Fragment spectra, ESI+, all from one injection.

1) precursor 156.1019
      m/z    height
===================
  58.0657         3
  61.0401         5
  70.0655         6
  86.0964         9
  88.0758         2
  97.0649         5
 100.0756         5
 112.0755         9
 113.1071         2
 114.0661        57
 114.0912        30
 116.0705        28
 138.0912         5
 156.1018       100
Losses from the precursor: C2H2O to 114.0912. Peaks explained: 116.0705 C5H10NO2+, 114.0912 C6H12NO+, 112.0755 C6H10NO+, 86.0964 C5H12N+. Tentative composition C8H14NO2+. Estimated probability 0.78. RT = 0.8 min

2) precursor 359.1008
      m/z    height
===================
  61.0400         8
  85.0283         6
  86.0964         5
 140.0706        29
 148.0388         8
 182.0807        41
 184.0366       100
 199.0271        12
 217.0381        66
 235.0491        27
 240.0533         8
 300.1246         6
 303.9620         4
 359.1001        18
By mass alone: 140.0706 C7H10NO2+, 85.0283 C4H5O2+. Formula: undetermined. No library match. RT = 1.6 min

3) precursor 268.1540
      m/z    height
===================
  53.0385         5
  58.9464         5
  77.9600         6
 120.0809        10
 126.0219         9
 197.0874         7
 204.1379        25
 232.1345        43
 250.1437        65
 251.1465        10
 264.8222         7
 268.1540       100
Losses from the precursor: H2O to 250.1437, CH2O2 + H2O to 204.1379. Tentative composition C14H22NO4+. This scan alone may not settle the call. Estimated probability 0.85. RT = 1.3 min

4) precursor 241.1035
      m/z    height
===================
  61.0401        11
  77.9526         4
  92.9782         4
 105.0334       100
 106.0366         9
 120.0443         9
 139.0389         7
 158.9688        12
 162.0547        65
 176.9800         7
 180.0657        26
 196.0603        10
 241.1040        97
Tentative composition C10H18NaO5+. This ion alone may not settle the call. RT = 0.8 min

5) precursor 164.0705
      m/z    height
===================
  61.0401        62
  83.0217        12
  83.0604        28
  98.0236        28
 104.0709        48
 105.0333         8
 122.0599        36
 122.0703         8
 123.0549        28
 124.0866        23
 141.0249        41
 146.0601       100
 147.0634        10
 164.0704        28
Losses from the precursor: H2O to 146.0601, C2H2O to 122.0599. Fragments: 146.0601 C9H8NO+, 122.0599 C7H8NO+, 105.0333 C7H5O+, 98.0236 C4H4NO2+. Ion formula C9H10NO2+; adduct and structure open. RT = 1.2 min

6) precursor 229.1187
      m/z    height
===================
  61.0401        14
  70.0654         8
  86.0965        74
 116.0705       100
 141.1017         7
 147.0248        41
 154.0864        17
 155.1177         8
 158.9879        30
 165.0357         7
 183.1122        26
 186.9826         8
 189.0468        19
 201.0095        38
Losses from the precursor: CH2O2 to 183.1122, C2H5NO2 to 154.0864. Peaks explained: 183.1122 C9H15N2O2+, 154.0864 C8H12NO2+, 116.0705 C5H10NO2+, 86.0965 C5H12N+. Tentative composition C10H17N2O4+. Likely class: Carboxylic acids and derivatives. Estimated probability 0.74. RT = 0.9 min

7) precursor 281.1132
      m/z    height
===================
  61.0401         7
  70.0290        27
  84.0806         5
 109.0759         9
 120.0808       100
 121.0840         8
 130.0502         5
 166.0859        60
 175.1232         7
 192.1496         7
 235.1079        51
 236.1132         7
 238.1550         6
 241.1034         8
Losses from the precursor: CH2O2 to 235.1079. Peaks explained: 235.1079 C12H15N2O3+, 166.0859 C9H12NO2+, 120.0808 C8H10N+, 70.0290 C3H4NO+. [M+H]+ of C13H16N2O5; best candidate, uncertain: beta-aspartyl-phenylalanine, NC(CC(=O)NC(Cc1ccccc1)C(=O)O)C(=O)O. Estimated probability 0.60. RT = 1.1 min.
Structure candidates for C13H16N2O5 [M+H]+, most likely first: beta-aspartyl-phenylalanine, NC(CC(=O)NC(Cc1ccccc1)C(=O)O)C(=O)O, p=60%; Asp-Phe, NC(CC(=O)O)C(=O)NC(Cc1ccccc1)C(=O)O, p=5%; none of these, p=35%

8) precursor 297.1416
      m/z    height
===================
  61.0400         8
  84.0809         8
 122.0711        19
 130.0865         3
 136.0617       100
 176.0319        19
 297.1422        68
Tentative composition C12H22N2NaO5+. This ion alone may not settle the call. RT = 1.1 min

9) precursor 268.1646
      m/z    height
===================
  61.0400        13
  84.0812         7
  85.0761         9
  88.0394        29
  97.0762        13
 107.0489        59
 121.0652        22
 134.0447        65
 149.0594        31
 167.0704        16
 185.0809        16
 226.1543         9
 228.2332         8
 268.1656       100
Losses from the precursor: C2H2O to 226.1543. By mass alone: 121.0652 C8H9O+, 107.0489 C7H7O+, 97.0762 C5H9N2+, 88.0394 C3H6NO2+, 85.0761 C4H9N2+, 84.0812 C5H10N+. Formula: undetermined. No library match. RT = 0.7 min

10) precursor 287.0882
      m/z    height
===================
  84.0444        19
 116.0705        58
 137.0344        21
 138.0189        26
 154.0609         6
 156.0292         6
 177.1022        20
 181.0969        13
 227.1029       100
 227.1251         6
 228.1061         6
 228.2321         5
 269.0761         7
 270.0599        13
Formula candidates: C11H15N2O7+ (score 0.70, explains 83%); C12H11N6O3+ (score 0.20, explains 60%). If right, neutral C11H14N2O7, [M+H]+. Under C11H15N2O7+: assigned ions: 138.0189 C6H4NO3+, 137.0344 C6H5N2O2+, 116.0705 C5H10NO2+. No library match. RT = 0.6 min

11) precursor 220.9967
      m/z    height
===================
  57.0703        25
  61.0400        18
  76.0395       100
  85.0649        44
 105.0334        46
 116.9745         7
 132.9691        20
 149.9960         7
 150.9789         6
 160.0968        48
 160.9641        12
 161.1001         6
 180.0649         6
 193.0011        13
Reads as iron adduct ion (FeC3H9N4O4+). This scan alone may not settle the call. Estimated probability 0.82. RT = 1.0 min

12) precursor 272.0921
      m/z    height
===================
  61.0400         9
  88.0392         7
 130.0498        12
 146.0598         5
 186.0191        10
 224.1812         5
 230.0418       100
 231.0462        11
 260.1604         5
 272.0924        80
By mass alone: 88.0392 C3H6NO2+. Formula: undetermined. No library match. RT = 1.5 min

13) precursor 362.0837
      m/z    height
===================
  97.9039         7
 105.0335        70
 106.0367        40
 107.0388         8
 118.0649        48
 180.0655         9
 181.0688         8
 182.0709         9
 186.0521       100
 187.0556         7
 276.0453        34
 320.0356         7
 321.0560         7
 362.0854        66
Losses from the precursor: C6H8O6 to 186.0521. By mass alone: 118.0649 C8H8N+. Formula candidates: C12H16N3O10+ (score 0.09, explains 82%). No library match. RT = 1.5 min

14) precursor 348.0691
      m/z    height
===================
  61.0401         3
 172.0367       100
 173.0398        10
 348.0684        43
Losses from the precursor: C6H8O6 to 172.0367. Ion C14H15NNaO8+, likely [M+Na]+ of C14H15NO8; structure open. This scan alone may not settle the call. Estimated probability 0.80. RT = 0.7 min.
Structure candidates for C14H15NO8 [M+Na]+, most likely first: Dihyroxy-1H-indole glucuronide I, O=C(O)C1OC(Oc2cc3[nH]ccc3cc2O)C(O)C(O)C1O, p=6%; O=C1Nc2ccccc2C1OC1OC(C(=O)O)C(O)C(O)C1O (in silico), p=4%; none of these, p=90%

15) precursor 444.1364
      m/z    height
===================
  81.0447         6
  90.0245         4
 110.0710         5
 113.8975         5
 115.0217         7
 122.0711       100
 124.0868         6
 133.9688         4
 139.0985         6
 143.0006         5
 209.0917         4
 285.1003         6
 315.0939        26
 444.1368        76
Losses from the precursor: C5H7NO3 to 315.0939. By mass alone: 124.0868 C6H10N3+, 122.0711 C6H8N3+, 81.0447 C4H5N2+. Formula: undetermined. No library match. RT = 0.6 min

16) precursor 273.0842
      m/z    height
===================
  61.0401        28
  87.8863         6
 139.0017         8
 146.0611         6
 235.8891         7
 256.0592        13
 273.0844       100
Tentative composition C12H14N2NaO4+. This scan alone may not settle the call. Estimated probability 0.83. RT = 1.3 min

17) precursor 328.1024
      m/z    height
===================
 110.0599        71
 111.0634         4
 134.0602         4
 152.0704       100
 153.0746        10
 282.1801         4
Losses from the precursor: C6H8O6 to 152.0704. Peaks explained: 152.0704 C8H10NO2+, 134.0602 C8H8NO+, 110.0599 C6H8NO+. Tentatively CC(=O)Nc1ccccc1OC1OC(C(=O)O)C(O)C(O)C1O or a related isomer (C14H17NO8, [M+H]+). Likely class: Organooxygen compounds. Estimated probability 0.56. RT = 1.3 min.
Structure candidates for C14H17NO8 [M+H]+, most likely first: CC(=O)Nc1ccccc1OC1OC(C(=O)O)C(O)C(O)C1O, p=56%; Acetaminophen glucuronide, CC(=O)Nc1ccc(OC2OC(C(=O)O)C(O)C(O)C2O)cc1, p=11%; CC(=O)Nc1ccc(OC(=O)C2OC(O)C(O)C(O)C2O)cc1, p=4%; none of these, p=29%

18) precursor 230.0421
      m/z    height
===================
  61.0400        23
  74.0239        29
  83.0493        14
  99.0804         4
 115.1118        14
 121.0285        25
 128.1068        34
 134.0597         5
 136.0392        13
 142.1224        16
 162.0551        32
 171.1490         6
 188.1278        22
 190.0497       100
Ion C10H9NNaO4+, likely [M+Na]+ of C10H9NO4; structure open. This ion alone may not settle the call. Estimated probability 0.85. RT = 1.5 min

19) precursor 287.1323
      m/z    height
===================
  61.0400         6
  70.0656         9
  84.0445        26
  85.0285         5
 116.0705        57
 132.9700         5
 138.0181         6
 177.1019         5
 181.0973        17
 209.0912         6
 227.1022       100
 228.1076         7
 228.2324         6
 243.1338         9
By mass alone: 116.0705 C5H10NO2+, 84.0445 C4H6NO+, 70.0656 C4H8N+. Often a marker: 84.0445 (glutamate or glutamine fragment); isomers are possible. Formula: undetermined. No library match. RT = 0.6 min

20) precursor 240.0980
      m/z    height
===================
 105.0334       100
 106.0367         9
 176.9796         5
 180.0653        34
Assigned ions: 180.0653 C9H10NO3+, 105.0334 C7H5O+. Tentative composition C10H14N3O4+. Estimated probability 0.58. RT = 1.3 min.
Structure candidates for C10H10N2O4 [M+NH4]+, most likely first: NC(=O)OC(=O)CNC(=O)c1ccccc1 (in silico), p=13%; none of these, p=87%

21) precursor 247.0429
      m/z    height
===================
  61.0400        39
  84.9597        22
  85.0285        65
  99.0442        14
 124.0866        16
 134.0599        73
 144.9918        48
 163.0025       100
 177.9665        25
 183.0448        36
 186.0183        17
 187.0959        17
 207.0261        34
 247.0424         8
Tentative composition C8H16NaO3S2+. This ion alone may not settle the call. Some main peaks are unassigned, so the spectrum may be mixed. RT = 1.5 min

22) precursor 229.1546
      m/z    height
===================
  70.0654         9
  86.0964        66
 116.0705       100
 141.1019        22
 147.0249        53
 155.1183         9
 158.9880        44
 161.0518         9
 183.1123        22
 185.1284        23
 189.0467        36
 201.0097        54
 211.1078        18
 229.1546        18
Losses from the precursor: C2H6O to 183.1123. Fragment formulas: 185.1284 C9H17N2O2+, 116.0705 C5H10NO2+, 86.0964 C5H12N+. Tentatively H-Ile-Pro-OH, CCC(C)C(N)C(=O)N1CCCC1C(=O)O or a related isomer (C11H20N2O3, [M+H]+). Likely class: Carboxylic acids and derivatives. Estimated probability 0.58. RT = 0.8 min.
Structure candidates for C11H20N2O3 [M+H]+, most likely first: H-Ile-Pro-OH, CCC(C)C(N)C(=O)N1CCCC1C(=O)O, p=32%; Leucylproline, CC(C)CC(N)C(=O)N1CCCC1C(=O)O, p=11%; none of these, p=57%

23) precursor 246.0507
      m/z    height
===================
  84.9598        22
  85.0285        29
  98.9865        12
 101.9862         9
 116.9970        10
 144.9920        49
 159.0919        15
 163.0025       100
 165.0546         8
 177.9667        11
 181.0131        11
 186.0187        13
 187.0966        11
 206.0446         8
By mass alone: 85.0285 C4H5O2+. Formula: undetermined. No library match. RT = 1.3 min

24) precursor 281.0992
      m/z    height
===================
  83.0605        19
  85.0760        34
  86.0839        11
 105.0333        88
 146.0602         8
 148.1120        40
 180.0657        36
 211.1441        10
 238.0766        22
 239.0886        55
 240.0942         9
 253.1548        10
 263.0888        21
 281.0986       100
Losses from the precursor: H2O to 263.0888, C2H2O to 239.0886. By mass alone: 85.0760 C4H9N2+, 83.0605 C4H7N2+. Formula: undetermined. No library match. RT = 1.4 min

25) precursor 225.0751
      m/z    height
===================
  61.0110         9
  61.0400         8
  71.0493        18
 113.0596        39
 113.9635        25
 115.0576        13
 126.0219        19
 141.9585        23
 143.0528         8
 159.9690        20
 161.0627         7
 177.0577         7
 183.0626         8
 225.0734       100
By mass alone: 113.0596 C6H9O2+, 71.0493 C4H7O+. Formula: undetermined. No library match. RT = 1.5 min

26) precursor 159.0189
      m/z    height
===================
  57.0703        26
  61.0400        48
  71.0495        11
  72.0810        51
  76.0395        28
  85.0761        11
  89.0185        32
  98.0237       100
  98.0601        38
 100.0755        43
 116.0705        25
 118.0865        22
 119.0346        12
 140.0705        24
By mass alone: 76.0395 C2H6NO2+. Formula: undetermined. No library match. RT = 1.3 min

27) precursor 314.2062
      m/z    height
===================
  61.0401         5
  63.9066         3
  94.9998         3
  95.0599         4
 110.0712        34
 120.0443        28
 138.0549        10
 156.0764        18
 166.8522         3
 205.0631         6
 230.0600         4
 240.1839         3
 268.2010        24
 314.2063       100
Losses from the precursor: CH2O2 to 268.2010. By mass alone: 156.0764 C6H10N3O2+, 138.0549 C7H8NO2+, 110.0712 C5H8N3+, 95.0599 C5H7N2+. Often a marker: 110.0712 (histidine immonium); isomers are possible. Formula: undetermined. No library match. RT = 1.0 min

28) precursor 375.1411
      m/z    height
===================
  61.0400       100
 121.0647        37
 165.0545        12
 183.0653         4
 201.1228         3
By mass alone: 121.0647 C8H9O+. Formula: undetermined. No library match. RT = 0.6 min

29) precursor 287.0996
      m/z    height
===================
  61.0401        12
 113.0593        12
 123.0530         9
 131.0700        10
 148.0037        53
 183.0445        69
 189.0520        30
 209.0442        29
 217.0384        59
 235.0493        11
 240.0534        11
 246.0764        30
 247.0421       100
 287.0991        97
Ion formula C13H16N2NaO4+; adduct and structure open. This ion alone may not settle the call. Estimated probability 0.95. RT = 1.6 min

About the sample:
Sample origin: Rattus norvegicus
Acquired on: Q Exactive
Preparation in this study: Thermo Q Exactive, C18 reversed-phase UHPLC, positive polarity LC-MS/MS, 5 uL injection.
Method: C18 RP-UHPLC, Q Exactive, positive mode
Material: urine
